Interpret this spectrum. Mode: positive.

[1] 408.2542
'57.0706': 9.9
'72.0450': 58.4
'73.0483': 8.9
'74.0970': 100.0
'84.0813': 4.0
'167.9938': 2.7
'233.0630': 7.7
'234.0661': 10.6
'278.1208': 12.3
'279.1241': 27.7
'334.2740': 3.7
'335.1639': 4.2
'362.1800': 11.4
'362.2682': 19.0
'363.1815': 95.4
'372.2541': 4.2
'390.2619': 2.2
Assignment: Tentative composition C21H39NNaO3S+. This ion alone may not settle the call. Estimated probability 0.78. It comes off at 9.7 min.
Peak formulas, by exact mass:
  57.0706: C4H9+
  72.0450: C3H6NO+
  74.0970: C4H12N+
  362.2682: C20H37NNaO3+ loss of CH2S

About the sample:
Acquired on: Q Exactive HF
Preparation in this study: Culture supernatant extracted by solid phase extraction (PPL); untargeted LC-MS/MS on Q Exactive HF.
Extract: solid phase extraction (PPL)
Material: culture supernatant
Project: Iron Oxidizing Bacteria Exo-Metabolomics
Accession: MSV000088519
